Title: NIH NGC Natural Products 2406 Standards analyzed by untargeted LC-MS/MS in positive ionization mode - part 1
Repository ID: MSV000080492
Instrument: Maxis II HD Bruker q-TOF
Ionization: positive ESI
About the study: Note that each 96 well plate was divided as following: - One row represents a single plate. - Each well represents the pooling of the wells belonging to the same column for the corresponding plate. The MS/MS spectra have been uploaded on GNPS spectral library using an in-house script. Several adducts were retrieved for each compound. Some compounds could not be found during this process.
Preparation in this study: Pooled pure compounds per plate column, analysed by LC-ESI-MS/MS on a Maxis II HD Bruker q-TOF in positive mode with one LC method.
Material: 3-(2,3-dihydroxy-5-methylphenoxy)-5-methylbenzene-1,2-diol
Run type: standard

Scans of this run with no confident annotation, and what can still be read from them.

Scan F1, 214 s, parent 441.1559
269.043	4	C15H9O5+
279.073	5
309.044	4
310.052	9
319.064	5
325.072	33	C18H13O6+
326.066	6
338.055	7
353.066	80	C19H13O7+ loss of C5H12O
354.067	22
393.095	6	C22H17O7+ loss of C2H8O
397.130	8	C22H21O7+ loss of C2H4O
413.181	7
441.156	100	C24H25O8+ precursor
Ion formula probably C24H25O8+.

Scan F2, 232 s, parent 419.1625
91.053	16	C7H7+
109.104	11
142.075	10
143.085	11	C11H11+
174.067	10
197.001	26	C9H6ClO3+
199.014	100	C9H8ClO3+
200.019	10
201.013	10
209.038	14
211.012	16
237.034	42	C12H10ClO3+
238.038	10
329.094	22	C19H18ClO3+ loss of C4H10O2
Ion C23H28ClO5+, likely [M+H]+ of C23H27ClO5; structure open.
Candidates for C23H27ClO5 [M+H]+, with the chance of each: CC(=CCc1c(O)c(Cl)c(C)c(C=O)c1O)CCC=C(C)C1=CC(=O)C(C)(C)O1 (34%); other (66%)

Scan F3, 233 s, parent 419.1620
119.094	12
137.096	27	C9H13O+
159.080	10	C11H11O+
162.060	10
179.073	14
197.000	12	C9H6ClO3+
197.038	10
199.015	100	C9H8ClO3+
205.083	11
231.049	13
237.033	51	C12H10ClO3+
239.128	12	C13H19O4+
246.098	10
329.097	9	C19H18ClO3+ loss of C4H10O2
Ion formula probably C23H28ClO5+.
Candidates for C23H27ClO5 [M+H]+, with the chance of each: CC(=CCc1c(O)c(Cl)c(C)c(C=O)c1O)CCC=C(C)C1=CC(=O)C(C)(C)O1 (40%); other (60%)

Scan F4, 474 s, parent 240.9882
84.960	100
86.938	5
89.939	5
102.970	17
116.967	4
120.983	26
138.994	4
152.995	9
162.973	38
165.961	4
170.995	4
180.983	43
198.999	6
Reads as inorganic or metal-containing ion.

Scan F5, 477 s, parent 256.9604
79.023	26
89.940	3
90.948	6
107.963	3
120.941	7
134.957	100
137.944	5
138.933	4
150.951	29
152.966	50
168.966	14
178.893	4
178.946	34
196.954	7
Reads as inorganic or metal-containing ion.

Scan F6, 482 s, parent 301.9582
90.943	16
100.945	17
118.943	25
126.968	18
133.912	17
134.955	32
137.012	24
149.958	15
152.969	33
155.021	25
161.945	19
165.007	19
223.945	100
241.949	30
Reads as inorganic or metal-containing ion.
